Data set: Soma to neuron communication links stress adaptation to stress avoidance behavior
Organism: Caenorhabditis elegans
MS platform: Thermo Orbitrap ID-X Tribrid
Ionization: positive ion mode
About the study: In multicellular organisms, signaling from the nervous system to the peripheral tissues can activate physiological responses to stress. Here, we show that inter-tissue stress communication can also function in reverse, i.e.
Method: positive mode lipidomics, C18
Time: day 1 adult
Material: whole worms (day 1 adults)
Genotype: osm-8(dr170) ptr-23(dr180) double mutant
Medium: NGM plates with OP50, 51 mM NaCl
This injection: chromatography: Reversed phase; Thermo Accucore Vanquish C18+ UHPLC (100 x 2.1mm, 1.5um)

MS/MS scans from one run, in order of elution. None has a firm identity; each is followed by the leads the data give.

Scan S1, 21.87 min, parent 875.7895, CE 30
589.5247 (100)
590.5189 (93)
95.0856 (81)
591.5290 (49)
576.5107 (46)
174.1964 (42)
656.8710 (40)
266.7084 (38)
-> The ion is C55H104NO6+. The selected precursor is its M+1 isotope peak.

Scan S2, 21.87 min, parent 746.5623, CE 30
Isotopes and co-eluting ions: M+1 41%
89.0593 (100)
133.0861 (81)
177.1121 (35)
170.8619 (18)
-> Likely formula C37H76O13 ([M+NH4]+, ion C37H80NO13+). Likely class: Organooxygen compounds.
Candidates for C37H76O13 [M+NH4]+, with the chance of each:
  CCCCCCCCCCCCCOCCOCCOCCOCCOCCOCCOCCOCCOCCOCCOCCOCCO: 0.46
  CC(C)CCCCCCCCCCOCCOCCOCCOCCOCCOCCOCCOCCOCCOCCOCCOCCO: 0.04
  other: 0.50
Peak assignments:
  177.1121 C8H17O4+
  133.0861 C6H13O3+
  89.0593 C4H9O2+

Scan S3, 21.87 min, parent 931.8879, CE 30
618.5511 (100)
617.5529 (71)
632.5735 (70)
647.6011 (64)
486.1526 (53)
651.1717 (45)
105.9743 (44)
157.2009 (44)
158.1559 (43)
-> Ion formula probably C60H116NO5+. The selected precursor is its M+1 isotope peak. The spectrum may be mixed.

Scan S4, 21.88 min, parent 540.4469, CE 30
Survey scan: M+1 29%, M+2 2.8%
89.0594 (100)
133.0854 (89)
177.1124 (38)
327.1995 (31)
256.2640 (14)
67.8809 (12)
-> [M+NH4]+ of C28H58O8; a weak lead is CCCCCCCCCCCCCCOCCOCCOCCOCCOCCOCCOCCO or something close to it. Likely class: Organooxygen compounds.
Candidates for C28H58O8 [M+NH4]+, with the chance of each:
  CCCCCCCCCCCCCCOCCOCCOCCOCCOCCOCCOCCO: 0.60
  other: 0.40
Peak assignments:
  256.2640 C16H34NO+

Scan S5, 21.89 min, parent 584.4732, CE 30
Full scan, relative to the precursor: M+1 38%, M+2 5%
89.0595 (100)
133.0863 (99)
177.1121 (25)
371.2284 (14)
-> [M+NH4]+ of C30H62O9; a weak lead is CCCCCCCCCCCCCCOCCOCCOCCOCCOCCOCCOCCOCCO or something close to it. Likely class: Organooxygen compounds.
Candidates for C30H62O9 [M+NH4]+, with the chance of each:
  CCCCCCCCCCCCCCOCCOCCOCCOCCOCCOCCOCCOCCO: 0.60
  other: 0.40
Peak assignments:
  177.1121 C8H17O4+
  133.0863 C6H13O3+
  89.0595 C4H9O2+

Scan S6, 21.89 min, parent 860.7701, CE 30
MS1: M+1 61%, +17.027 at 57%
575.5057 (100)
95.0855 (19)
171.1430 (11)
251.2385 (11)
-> The ion is C54H102NO6+.

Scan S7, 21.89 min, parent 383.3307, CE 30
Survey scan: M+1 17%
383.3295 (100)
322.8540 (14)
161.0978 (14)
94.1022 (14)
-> Ion formula probably C27H43O+. This scan alone may not settle the call.

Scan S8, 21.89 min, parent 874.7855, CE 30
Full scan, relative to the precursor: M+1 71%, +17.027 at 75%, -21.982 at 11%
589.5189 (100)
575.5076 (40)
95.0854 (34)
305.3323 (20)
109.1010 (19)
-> Ion formula probably C55H104NO6+.
Peak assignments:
  589.5189 C38H69O4+
  109.1010 C8H13+
  95.0854 C7H11+

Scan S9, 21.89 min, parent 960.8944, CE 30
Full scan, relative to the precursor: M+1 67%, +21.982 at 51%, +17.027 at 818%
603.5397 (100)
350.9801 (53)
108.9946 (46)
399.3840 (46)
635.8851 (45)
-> Ion formula probably C61H118NO6+.

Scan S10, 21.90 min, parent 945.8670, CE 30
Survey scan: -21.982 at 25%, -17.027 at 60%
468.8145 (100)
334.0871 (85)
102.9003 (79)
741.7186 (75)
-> Ion formula probably C60H114NO6+. The selected precursor is its M+1 isotope peak.

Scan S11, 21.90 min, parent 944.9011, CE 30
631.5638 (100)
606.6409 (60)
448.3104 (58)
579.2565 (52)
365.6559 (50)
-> Ion formula probably C61H118NO5+. This scan alone may not settle the call. The spectrum may be mixed.

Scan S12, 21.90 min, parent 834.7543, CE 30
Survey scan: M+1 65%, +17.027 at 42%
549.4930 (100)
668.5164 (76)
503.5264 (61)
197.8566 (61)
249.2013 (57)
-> Ion formula probably C52H100NO6+. Some main peaks are unassigned, so the spectrum may be mixed.

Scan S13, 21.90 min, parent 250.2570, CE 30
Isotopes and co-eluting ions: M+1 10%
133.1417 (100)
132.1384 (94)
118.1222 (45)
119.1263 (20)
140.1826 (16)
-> No formula scored well. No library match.

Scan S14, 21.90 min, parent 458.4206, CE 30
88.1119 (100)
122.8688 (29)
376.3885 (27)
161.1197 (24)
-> Ion formula probably C27H56NO4+. This scan alone may not settle the call. The spectrum may be mixed.
Peak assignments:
  161.1197 C11H15N+•
  88.1119 C5H14N+

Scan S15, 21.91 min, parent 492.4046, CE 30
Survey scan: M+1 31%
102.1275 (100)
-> Ion formula probably C30H54NO4+.
Peak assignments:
  102.1275 C6H16N+

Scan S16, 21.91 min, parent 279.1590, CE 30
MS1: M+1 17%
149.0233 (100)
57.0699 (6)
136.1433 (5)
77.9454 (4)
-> [M+H]+ of C16H22O4; a weak lead is Diisobutyl phthalate, CC(C)COC(=O)c1ccccc1C(=O)OCC(C)C or something close to it. Likely class: Benzene and substituted derivatives.
Candidates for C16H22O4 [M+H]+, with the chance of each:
  Dibutyl phthalate, CCCCOC(=O)c1ccccc1C(=O)OCCCC: 0.30
  Diisobutyl phthalate, CC(C)COC(=O)c1ccccc1C(=O)OCC(C)C: 0.14
  other: 0.56
Peak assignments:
  149.0233 C8H5O3+
  57.0699 C4H9+

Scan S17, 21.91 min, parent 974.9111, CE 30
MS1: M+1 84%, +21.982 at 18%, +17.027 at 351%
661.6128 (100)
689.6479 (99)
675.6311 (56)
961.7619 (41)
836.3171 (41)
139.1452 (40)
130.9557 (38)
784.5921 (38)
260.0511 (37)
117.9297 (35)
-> Ion formula probably C62H120NO6+.

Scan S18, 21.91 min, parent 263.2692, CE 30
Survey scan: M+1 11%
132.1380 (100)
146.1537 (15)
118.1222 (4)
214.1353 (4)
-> Ion formula probably C14H35N2O2+. This scan alone may not settle the call.
Peak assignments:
  146.1537 C8H20NO+
  132.1380 C7H18NO+
  118.1222 C6H16NO+

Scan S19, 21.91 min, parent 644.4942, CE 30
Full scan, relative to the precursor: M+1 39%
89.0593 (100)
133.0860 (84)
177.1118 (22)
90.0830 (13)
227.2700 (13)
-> Likely CCCCCCCCCCCCOCCOCCOCCOCCOCCOCCOCCOCCOCCOCCO or a close isomer (C32H66O11, [M+NH4]+). Likely class: Organooxygen compounds.
Candidates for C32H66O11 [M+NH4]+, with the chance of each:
  CCCCCCCCCCCCOCCOCCOCCOCCOCCOCCOCCOCCOCCOCCO: 0.71
  CCCCCCOCCOCCOCCOCCOCCOCCOCCOCCOCCOCCOCCCCCC: 0.07
  other: 0.22
Peak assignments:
  177.1118 C8H17O4+
  133.0860 C6H13O3+
  89.0593 C4H9O2+
